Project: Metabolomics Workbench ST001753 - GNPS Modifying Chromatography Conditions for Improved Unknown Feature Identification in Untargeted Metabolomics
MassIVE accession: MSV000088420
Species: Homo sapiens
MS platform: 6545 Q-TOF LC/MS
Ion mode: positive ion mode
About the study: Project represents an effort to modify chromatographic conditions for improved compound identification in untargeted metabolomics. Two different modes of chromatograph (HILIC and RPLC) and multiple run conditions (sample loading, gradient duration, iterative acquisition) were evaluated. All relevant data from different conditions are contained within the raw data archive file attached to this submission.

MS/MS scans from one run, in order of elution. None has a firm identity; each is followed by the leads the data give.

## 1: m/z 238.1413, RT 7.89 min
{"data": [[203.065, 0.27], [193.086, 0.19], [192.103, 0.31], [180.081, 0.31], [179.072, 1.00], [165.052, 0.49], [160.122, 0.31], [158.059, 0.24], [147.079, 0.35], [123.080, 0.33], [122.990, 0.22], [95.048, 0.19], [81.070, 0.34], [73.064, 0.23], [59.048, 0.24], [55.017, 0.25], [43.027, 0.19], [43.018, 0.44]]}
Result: Small ions: 81.070 C6H9+, 55.017 C3H3O+, 43.018 C2H3O+.

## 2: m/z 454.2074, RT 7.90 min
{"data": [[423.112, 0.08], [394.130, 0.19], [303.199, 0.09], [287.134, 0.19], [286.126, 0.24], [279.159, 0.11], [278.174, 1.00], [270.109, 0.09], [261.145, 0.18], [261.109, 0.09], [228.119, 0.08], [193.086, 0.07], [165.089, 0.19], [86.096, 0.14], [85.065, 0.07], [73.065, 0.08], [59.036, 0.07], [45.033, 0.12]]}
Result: Mass differences fit C6H8O6 to 278.174. Small ions: 86.096 C5H12N+, 85.065 C5H9O+, 73.065 C4H9O+, 45.033 C2H5O+.

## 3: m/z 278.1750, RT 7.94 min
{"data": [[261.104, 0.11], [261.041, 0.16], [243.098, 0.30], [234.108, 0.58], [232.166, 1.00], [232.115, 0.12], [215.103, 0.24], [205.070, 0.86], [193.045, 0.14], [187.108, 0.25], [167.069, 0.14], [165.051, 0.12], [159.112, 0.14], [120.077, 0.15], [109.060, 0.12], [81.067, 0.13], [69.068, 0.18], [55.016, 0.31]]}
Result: Ion formula probably C16H24NO3+. Some main peaks are unassigned, so the spectrum may be mixed.

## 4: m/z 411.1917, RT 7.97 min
{"data": [[365.182, 0.06], [235.165, 0.10], [235.126, 0.55], [217.157, 0.06], [217.026, 0.06], [206.115, 1.00], [189.157, 0.06], [178.080, 0.08], [153.127, 0.06, "C10H17O+"], [153.051, 0.07, "C3H9N2O5+"], [147.114, 0.21], [135.116, 0.12, "C10H15+"], [121.098, 0.06, "C4H13N2O2+"], [111.079, 0.07], [109.100, 0.10, "C8H13+"], [102.054, 0.09], [69.068, 0.06], [43.053, 0.10, "C3H7+"]]}
Result: [M+H]+ of C23H26N2O5; a weak lead is Quinaprilat, CC(NC(CCc1ccccc1)C(=O)O)C(=O)N1Cc2ccccc2CC1C(=O)O or something close to it. Class: Carboxylic acids and derivatives.
Chance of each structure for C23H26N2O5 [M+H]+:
  Quinaprilat, CC(NC(CCc1ccccc1)C(=O)O)C(=O)N1Cc2ccccc2CC1C(=O)O 0.58
  CC(NC(CCc1ccccc1)C(=O)O)C(=O)N1CCc2ccccc2C1C(=O)O 0.09
  COC(=O)C1Cc2ccccc2N1C(=O)C(C)NC(CCc1ccccc1)C(=O)O (in silico) 0.05
  not listed 0.28

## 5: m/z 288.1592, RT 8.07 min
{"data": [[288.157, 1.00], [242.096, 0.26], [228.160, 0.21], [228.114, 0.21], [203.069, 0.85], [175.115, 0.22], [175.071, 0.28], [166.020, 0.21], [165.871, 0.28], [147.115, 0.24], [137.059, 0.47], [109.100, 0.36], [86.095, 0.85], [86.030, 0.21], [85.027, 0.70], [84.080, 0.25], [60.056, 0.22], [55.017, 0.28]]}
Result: Small ions: 109.100 C8H13+, 85.027 C4H5O2+, 84.080 C5H10N+, 55.017 C3H3O+.

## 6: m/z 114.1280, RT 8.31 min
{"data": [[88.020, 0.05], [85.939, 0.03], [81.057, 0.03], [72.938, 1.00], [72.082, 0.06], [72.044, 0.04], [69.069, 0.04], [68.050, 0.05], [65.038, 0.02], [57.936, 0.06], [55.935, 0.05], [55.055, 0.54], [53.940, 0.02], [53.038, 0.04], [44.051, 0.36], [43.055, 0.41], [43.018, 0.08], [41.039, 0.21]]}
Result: The ion is C7H16N+.

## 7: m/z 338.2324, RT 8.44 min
{"data": [[338.228, 0.51, "C17H33NNaO4+ (precursor)"], [279.153, 0.08], [177.123, 0.07], [159.113, 0.08], [157.045, 0.07], [149.128, 0.10], [144.098, 0.03], [135.113, 0.31], [133.098, 0.05], [107.082, 0.10], [103.035, 0.04], [95.082, 0.09], [93.066, 0.20], [85.025, 1.00, "C2H6NaO2+"], [83.046, 0.08, "C3H8NaO+"], [81.067, 0.05], [79.051, 0.06], [60.078, 0.24]]}
Result: Tentatively the lipid CAR 10:0 (C17H33NO4, [M+Na]+). Another ion of the same compound would help confirm this.

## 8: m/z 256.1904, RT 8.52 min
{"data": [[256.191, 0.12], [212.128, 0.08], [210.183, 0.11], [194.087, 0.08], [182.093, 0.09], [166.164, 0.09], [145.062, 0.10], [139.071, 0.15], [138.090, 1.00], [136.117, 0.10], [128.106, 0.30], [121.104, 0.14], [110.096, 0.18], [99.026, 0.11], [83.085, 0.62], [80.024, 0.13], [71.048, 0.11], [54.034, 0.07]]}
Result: C14H26NO3+; most likely C14H25NO3 as [M+H]+. No structure assigned.
